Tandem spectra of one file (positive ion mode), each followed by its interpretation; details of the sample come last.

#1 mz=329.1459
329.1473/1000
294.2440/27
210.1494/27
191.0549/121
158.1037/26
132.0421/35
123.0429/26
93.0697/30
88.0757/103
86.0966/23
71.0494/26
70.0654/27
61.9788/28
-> Ion C16H22N2NaO4+, likely [M+Na]+ of C16H22N2O4; structure open. This scan alone may not settle the call. Observed at 3.1 min.
Chance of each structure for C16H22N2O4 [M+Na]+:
  inproquone, CCCOC1=C(N2CC2)C(=O)C(OCCC)=C(N2CC2)C1=O, p=0.17
  other, p=0.83
Peak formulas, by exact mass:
  329.1473 C16H22N2NaO4+ (precursor)
  210.1494 C12H20NO2+
  191.0549 C8H10NNaO3+•
  132.0421 C6H7NNaO+
  93.0697 C7H9+
  88.0757 C4H10NO+
  86.0966 C5H12N+
  71.0494 C4H7O+
  70.0654 C4H8N+

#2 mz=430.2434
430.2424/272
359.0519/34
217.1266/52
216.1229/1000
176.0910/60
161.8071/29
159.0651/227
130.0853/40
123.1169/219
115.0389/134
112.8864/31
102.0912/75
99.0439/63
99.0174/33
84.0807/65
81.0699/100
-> [M+H]+ of C21H35NO8, probably COC(=O)CCC(=O)OCCN1C(C)(C)CC(OC(=O)CCC(=O)OC)CC1(C)C. Observed at 3.1 min.
Chance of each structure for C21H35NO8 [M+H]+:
  COC(=O)CCC(=O)OCCN1C(C)(C)CC(OC(=O)CCC(=O)OC)CC1(C)C, p=0.77
  other, p=0.23
Peak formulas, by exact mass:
  430.2424 C21H36NO8+ (precursor)
  216.1229 C10H18NO4+
  176.0910 C7H14NO4+
  159.0651 C7H11O4+
  123.1169 C9H15+
  115.0389 C5H7O3+
  102.0912 C5H12NO+
  99.0439 C5H7O2+
  84.0807 C5H10N+ tetrahydropyridinium (piperidine type)
  81.0699 C6H9+

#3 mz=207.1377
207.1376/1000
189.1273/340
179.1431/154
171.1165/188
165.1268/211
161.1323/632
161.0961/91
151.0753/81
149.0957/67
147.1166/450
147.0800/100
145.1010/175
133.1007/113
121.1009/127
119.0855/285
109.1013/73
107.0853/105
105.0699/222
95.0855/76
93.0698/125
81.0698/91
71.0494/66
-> The ion is C13H19O2+. This scan alone may not settle the call. Observed at 3.1 min.
Peak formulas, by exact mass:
  207.1376 C13H19O2+ (precursor)
  189.1273 C13H17O+ (H2O lost)
  179.1431 C12H19O+ (CO lost)
  171.1165 C13H15+ (2 H2O lost)
  165.1268 C11H17O+ (C2H2O lost)
  161.1323 C12H17+ (CH2O2 lost)
  161.0961 C11H13O+ (C2H6O lost)
  151.0753 C9H11O2+ (C4H8 lost)
  149.0957 C10H13O+ (C3H6O lost)
  147.1166 C11H15+ (C2H4O2 lost)
  147.0800 C10H11O+ (C3H8O lost)
  145.1010 C11H13+ (C2H6O2 lost)
  133.1007 C10H13+ (C3H6O2 lost)
  121.1009 C9H13+ (C4H6O2 lost)
  119.0855 C9H11+ (C4H8O2 lost)
  109.1013 C8H13+ (C5H6O2 lost)
  107.0853 C8H11+
  105.0699 C8H9+
  95.0855 C7H11+
  93.0698 C7H9+
  81.0698 C6H9+
  71.0494 C4H7O+

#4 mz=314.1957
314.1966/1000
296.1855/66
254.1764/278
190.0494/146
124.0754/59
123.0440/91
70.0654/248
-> The ion is C16H28NO5+. This scan alone may not settle the call. Observed at 3.1 min.
Peak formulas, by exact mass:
  314.1966 C16H28NO5+ (precursor)
  296.1855 C16H26NO4+ (H2O lost)
  124.0754 C7H10NO+
  123.0440 C7H7O2+
  70.0654 C4H8N+

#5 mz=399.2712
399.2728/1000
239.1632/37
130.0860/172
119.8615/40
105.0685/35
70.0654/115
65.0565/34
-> Small ions: 130.0860 C6H12NO2+, 70.0654 C4H8N+. Often a marker: 70.0654 (proline immonium); isomers are possible. No formula scored well. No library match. Observed at 3.1 min.

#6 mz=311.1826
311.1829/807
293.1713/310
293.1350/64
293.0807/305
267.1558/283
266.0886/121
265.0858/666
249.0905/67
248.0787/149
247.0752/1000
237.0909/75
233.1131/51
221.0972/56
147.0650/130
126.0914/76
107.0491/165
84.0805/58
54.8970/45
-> Ion formula probably C15H28NaO5+. This scan alone may not settle the call. Observed at 3.1 min.

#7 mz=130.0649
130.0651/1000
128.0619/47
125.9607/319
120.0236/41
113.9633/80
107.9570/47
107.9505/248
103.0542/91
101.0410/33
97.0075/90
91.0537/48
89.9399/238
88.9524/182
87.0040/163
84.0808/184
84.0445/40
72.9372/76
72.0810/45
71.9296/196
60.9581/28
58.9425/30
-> Ion formula probably C9H8N+. Much of the strong signal is not assigned to this ion. Observed at 3.1 min.

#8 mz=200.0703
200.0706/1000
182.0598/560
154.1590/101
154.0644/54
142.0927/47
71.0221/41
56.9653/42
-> Ion C12H10NO2+, likely [M+H]+ of C12H9NO2; structure open. Observed at 3.1 min.
Chance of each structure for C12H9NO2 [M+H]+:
  3-quinolin-2-ylprop-2-enoic acid, O=C(O)C=Cc1ccc2ccccc2n1, p=0.11
  2-phenylpyridine-3-carboxylic acid, O=C(O)c1cccnc1-c1ccccc1, p=0.04
  3H-pyrrolo[1,2-a]indole-4-carboxylic acid, O=C(O)c1c2n(c3ccccc13)C=CC2, p=0.04
  other, p=0.81
Peak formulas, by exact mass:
  200.0706 C12H10NO2+ (precursor)
  182.0598 C12H8NO+ (H2O lost)
  154.0644 C11H8N+ (CH2O2 lost)

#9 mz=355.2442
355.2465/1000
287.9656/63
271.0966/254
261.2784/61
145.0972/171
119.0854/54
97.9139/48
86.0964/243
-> Small ions: 145.0972 C6H13N2O2+, 119.0854 C9H11+, 86.0964 C5H12N+. Often a marker: 86.0964 (leucine or isoleucine immonium); isomers are possible. No formula scored well. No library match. Observed at 3.2 min.

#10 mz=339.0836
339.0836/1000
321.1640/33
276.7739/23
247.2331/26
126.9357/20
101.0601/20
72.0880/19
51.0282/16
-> Ion formula probably C17H16NaO6+. This scan alone may not settle the call. Observed at 3.2 min.

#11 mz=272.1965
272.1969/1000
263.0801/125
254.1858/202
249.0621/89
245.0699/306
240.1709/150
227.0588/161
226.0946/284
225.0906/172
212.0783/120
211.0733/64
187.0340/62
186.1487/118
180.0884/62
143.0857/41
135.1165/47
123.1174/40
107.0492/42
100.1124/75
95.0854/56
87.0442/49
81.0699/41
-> Precursor loses H2O to 254.1858, CH4O to 240.1709. Small ions: 135.1165 C10H15+, 107.0492 C7H7O+, 100.1124 C6H14N+, 95.0854 C7H11+, 87.0442 C4H7O2+, 81.0699 C6H9+. No formula scored well. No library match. Observed at 3.2 min.

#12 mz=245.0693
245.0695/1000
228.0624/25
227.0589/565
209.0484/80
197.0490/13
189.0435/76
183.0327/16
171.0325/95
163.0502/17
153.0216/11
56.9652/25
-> Likely metal adduct ion. Observed at 3.2 min.

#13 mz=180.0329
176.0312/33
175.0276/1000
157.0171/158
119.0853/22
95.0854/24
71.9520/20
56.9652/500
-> Probably not a sample metabolite as such: calcium adduct ion, CaC7H10NO2+. Observed at 3.2 min.

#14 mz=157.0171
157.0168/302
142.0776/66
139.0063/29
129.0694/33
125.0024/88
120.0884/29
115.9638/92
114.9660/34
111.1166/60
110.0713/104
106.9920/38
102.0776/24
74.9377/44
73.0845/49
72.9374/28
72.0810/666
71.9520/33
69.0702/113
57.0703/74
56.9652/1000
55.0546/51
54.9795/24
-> Likely inorganic or metal-containing ion. This scan alone may not settle the call. Observed at 3.2 min.

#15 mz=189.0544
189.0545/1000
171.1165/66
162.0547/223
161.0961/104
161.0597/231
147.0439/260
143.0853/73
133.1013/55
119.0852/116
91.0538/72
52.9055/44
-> The ion is C11H9O3+. Observed at 3.3 min.

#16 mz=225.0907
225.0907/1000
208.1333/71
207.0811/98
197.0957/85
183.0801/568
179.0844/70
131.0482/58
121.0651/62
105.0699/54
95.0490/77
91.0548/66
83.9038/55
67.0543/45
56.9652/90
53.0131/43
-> Ion C15H13O2+, likely [M+H]+ of C15H12O2; structure open. Observed at 3.3 min.
Chance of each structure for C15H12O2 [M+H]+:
  Flavanone, O=C1CC(c2ccccc2)Oc2ccccc21, p=0.26
  4-phenyl-3,4-dihydrochromen-2-one, O=C1CC(c2ccccc2)c2ccccc2O1, p=0.05
  other, p=0.69
Peak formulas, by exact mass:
  225.0907 C15H13O2+ (precursor)
  207.0811 C15H11O+ (H2O lost)
  197.0957 C14H13O+ (CO lost)
  183.0801 C13H11O+ (C2H2O lost)
  179.0844 C14H11+ (CH2O2 lost)
  131.0482 C9H7O+ (C6H6O lost)
  121.0651 C8H9O+
  105.0699 C8H9+
  95.0490 C6H7O+
  91.0548 C7H7+
  67.0543 C5H7+

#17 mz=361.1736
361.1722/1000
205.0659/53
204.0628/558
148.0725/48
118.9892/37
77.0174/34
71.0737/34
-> Ion formula probably C17H26N2NaO5+. This scan alone may not settle the call. Observed at 3.3 min.
Peak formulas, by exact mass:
  361.1722 C17H26N2NaO5+ (precursor)
  204.0628 C9H11NNaO3+
  148.0725 C7H11NNaO+

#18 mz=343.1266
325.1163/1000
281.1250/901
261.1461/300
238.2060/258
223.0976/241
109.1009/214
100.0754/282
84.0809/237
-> Precursor loses H2O to 325.1163. Small ions: 109.1009 C8H13+, 100.0754 C5H10NO+, 84.0809 C5H10N+. Often a marker: 84.0809 (lysine or pipecolate immonium); isomers are possible. No formula scored well. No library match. Observed at 3.3 min.

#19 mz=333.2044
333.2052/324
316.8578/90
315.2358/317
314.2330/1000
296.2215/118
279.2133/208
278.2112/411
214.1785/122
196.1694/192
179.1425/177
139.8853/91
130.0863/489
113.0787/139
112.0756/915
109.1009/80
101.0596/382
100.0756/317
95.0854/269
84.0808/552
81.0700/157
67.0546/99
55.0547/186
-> Small ions: 130.0863 C6H12NO2+, 112.0756 C6H10NO+, 109.1009 C8H13+, 101.0596 C5H9O2+, 100.0756 C5H10NO+, 95.0854 C7H11+, 84.0808 C5H10N+, 81.0700 C6H9+, 67.0546 C5H7+, 55.0547 C4H7+. Often a marker: 84.0808 (lysine or pipecolate immonium); isomers are possible. No formula scored well. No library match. Observed at 3.3 min.

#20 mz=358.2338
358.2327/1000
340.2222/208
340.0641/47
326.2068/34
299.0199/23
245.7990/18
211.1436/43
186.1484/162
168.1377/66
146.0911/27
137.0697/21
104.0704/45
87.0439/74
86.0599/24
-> Ion formula probably C17H32N3O5+. This scan alone may not settle the call. Observed at 3.4 min.
Peak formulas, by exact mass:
  358.2327 C17H32N3O5+ (precursor)
  340.2222 C17H30N3O4+ (H2O lost)
  326.2068 C16H28N3O4+ (CH4O lost)
  211.1436 C11H19N2O2+
  186.1484 C10H20NO2+
  168.1377 C10H18NO+
  104.0704 C4H10NO2+
  87.0439 C4H7O2+
  86.0599 C4H8NO+

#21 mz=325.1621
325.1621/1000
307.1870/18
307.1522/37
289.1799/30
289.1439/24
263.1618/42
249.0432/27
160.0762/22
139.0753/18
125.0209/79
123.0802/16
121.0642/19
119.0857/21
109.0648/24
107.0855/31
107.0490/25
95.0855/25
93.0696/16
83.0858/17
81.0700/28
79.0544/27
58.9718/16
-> Ion formula probably C15H26NaO6+. Observed at 3.4 min.
Peak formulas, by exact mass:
  325.1621 C15H26NaO6+ (precursor)
  307.1522 C15H24NaO5+ (H2O lost)
  263.1618 C14H24NaO3+ (CH2O3 lost)
  139.0753 C8H11O2+
  125.0209 C4H6NaO3+
  123.0802 C8H11O+
  121.0642 C8H9O+
  119.0857 C9H11+
  109.0648 C7H9O+
  107.0855 C8H11+
  107.0490 C7H7O+
  95.0855 C7H11+
  93.0696 C7H9+
  83.0858 C6H11+
  81.0700 C6H9+
  79.0544 C6H7+

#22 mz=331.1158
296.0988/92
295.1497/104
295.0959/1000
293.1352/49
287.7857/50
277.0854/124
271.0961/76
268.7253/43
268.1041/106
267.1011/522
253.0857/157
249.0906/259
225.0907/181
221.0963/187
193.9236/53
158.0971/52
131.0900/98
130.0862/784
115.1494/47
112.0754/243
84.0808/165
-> Precursor loses 2 H2O to 295.0959, 3 H2O to 277.0854, CH2O2 + H2O to 267.1011. Small ions: 130.0862 C6H12NO2+, 112.0754 C6H10NO+, 84.0808 C5H10N+. Often a marker: 84.0808 (lysine or pipecolate immonium); isomers are possible. No formula scored well. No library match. Observed at 3.4 min.

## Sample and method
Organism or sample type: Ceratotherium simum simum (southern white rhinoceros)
Mass spectrometer: Q Exactive
Study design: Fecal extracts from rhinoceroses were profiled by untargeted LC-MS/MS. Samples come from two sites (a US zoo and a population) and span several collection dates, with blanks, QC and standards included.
This injection: sex: female; method: C18 reverse phase, positive ESI, Q Exactive; material: feces; setting: zoo; latitude and longitude as deposited: 32.88 N, 117.23 W; health: healthy; extract: methanol-water (1:1)
Data set: SD Zoo - Rhino fecal samples 2019
